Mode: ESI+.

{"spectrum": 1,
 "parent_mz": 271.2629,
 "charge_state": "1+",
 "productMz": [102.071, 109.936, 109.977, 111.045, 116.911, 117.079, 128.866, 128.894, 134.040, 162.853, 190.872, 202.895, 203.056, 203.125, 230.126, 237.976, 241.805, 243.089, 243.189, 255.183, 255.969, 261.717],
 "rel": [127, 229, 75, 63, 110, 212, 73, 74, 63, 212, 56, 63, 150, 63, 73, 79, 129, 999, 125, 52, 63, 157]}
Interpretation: Ion formula probably C17H35O2+. This scan alone may not settle the call. Some main peaks are unassigned, so the spectrum may be mixed. RT = 2.0 min

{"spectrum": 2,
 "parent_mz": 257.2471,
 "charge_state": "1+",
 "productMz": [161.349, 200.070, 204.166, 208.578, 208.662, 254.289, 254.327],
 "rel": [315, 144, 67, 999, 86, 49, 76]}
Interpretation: Ion formula probably C16H33O2+. Some main peaks are unassigned, so the spectrum may be mixed. RT = 2.8 min

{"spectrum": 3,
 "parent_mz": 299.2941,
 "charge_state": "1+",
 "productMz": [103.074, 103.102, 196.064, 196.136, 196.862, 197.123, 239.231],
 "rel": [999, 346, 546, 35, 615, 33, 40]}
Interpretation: Ion C19H39O2+, likely [M+H]+ of C19H38O2; structure open. Some main peaks are unassigned, so the spectrum may be mixed. RT = 3.3 min

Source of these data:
Source: Mostuea brunonis
MS platform: Agilent 6530 QTOF
Preparation in this study: Stem alkaloid extract analysed on an Agilent 6530 QTOF.
Material: stem
Extract: alkaloid extract
Method: Agilent 6530 QTOF
Data set: Mostuea brunonis stem alkaloid extract
